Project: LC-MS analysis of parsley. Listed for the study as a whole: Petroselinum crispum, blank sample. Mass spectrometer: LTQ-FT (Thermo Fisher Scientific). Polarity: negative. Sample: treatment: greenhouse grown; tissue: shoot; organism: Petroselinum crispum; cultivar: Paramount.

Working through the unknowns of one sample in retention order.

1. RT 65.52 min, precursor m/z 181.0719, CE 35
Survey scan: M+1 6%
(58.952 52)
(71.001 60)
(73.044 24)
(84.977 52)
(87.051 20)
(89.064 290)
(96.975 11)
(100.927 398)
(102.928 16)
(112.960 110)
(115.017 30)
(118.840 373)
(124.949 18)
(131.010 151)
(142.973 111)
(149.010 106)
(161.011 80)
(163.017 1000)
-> Tentative composition C6H13O6-. Some main peaks are unassigned, so the spectrum may be mixed.

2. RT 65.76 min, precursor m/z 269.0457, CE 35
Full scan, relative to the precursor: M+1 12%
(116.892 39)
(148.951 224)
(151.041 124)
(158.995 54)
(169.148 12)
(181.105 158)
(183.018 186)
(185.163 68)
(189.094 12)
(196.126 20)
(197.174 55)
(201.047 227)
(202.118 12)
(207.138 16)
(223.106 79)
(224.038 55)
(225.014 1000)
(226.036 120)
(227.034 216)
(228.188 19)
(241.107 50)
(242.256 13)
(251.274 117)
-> Tentative composition C15H9O5-. Possibly formed in the source. Some main peaks are unassigned, so the spectrum may be mixed.

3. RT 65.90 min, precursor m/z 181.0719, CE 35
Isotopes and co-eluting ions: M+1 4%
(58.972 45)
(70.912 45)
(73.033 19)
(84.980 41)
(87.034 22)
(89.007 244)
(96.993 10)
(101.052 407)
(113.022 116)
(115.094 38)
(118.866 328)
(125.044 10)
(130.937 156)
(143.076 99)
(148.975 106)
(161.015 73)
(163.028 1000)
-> Tentative composition C6H13O6-. Some main peaks are unassigned, so the spectrum may be mixed.

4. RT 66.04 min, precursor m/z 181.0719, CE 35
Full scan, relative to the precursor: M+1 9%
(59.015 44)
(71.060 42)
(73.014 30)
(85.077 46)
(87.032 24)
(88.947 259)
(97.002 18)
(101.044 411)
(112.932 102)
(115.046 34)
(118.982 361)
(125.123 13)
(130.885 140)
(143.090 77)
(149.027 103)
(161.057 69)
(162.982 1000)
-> Tentative composition C6H13O6-. A better scan would help confirm this. Some main peaks are unassigned, so the spectrum may be mixed.

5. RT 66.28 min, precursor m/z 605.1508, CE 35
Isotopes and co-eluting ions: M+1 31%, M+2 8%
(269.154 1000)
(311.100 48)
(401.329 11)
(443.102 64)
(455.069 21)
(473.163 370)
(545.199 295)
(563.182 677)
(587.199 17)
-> Tentative composition C28H29O15-. A better scan would help confirm this. Some main peaks are unassigned, so the spectrum may be mixed.

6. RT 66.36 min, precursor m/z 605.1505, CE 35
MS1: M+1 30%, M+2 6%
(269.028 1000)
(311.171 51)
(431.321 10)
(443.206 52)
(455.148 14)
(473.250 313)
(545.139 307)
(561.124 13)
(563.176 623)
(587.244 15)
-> Tentative composition C28H29O15-. A better scan would help confirm this. Some main peaks are unassigned, so the spectrum may be mixed.

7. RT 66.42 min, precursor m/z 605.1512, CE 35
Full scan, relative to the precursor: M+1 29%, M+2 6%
(269.081 1000) (C16H13O4-)
(311.112 36)
(431.165 13)
(443.222 58)
(455.083 38)
(473.145 367) (C24H25O10- loss of C4H4O5)
(545.254 422)
(563.178 700)
(587.164 13)
-> Tentative composition C28H29O15-.

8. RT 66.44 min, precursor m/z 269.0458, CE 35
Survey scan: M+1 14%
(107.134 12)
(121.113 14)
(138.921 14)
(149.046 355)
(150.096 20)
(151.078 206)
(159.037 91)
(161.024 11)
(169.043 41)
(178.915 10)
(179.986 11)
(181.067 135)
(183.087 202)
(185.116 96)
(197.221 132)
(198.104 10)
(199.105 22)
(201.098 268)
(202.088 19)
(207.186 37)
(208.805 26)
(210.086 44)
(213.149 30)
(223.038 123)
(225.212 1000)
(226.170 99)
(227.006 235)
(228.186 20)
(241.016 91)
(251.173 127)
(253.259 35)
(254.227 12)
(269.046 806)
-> Tentative composition C15H9O5-. A better scan would help confirm this. Some main peaks are unassigned, so the spectrum may be mixed.

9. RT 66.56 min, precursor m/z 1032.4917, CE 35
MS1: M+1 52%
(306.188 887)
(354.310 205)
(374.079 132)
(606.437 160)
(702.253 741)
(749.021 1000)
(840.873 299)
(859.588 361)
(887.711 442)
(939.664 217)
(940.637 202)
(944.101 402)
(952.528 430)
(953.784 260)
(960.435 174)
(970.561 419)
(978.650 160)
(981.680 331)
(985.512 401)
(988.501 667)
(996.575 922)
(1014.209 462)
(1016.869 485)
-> Neutral losses: CO2 to 988.501.

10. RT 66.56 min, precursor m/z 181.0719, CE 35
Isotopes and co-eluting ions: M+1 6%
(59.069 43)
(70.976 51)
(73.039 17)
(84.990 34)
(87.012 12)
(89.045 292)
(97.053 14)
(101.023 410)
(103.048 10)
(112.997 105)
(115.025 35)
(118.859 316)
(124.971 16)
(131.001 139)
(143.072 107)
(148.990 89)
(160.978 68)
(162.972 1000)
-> Tentative composition C6H13O6-. Some main peaks are unassigned, so the spectrum may be mixed.

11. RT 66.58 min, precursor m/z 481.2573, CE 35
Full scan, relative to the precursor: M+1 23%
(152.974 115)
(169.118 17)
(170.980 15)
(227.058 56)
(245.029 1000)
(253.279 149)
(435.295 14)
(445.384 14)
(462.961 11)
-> Tentative composition C22H42O9P-.

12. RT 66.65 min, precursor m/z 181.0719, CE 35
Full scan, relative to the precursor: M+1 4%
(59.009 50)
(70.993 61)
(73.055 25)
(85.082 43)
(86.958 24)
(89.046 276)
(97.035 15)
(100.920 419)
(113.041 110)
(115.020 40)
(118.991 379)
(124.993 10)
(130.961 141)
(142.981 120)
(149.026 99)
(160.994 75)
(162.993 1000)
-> Tentative composition C6H13O6-. A better scan would help confirm this. Some main peaks are unassigned, so the spectrum may be mixed.

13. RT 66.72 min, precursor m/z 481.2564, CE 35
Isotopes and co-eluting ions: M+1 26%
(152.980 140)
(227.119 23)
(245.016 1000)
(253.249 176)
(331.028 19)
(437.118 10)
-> Tentative composition C22H42O9P-. A better scan would help confirm this.

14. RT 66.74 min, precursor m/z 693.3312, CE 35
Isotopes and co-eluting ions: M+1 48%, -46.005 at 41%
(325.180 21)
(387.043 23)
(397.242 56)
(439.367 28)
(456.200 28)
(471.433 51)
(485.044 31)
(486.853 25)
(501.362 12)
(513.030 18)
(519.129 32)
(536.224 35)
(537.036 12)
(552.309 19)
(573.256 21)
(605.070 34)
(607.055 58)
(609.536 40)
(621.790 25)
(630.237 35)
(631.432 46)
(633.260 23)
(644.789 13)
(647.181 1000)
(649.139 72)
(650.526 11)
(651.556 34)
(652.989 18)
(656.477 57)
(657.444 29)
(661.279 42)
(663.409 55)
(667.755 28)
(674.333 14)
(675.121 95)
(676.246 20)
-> Tentative composition C32H53O16-. A better scan would help confirm this. Some main peaks are unassigned, so the spectrum may be mixed.

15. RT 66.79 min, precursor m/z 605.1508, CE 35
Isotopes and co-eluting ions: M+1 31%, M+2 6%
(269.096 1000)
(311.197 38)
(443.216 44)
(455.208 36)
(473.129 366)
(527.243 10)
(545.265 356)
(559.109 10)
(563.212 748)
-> Composition C28H29O15-; not identified further. A better scan would help confirm this.

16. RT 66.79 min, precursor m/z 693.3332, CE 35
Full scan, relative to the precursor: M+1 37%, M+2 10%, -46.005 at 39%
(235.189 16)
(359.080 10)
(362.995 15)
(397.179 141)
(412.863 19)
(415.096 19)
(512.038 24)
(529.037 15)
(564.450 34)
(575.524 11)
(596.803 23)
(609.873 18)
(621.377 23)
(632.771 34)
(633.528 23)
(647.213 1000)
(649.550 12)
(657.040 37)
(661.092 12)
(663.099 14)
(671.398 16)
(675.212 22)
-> Tentative composition C32H53O16-. A better scan would help confirm this. Some main peaks are unassigned, so the spectrum may be mixed.
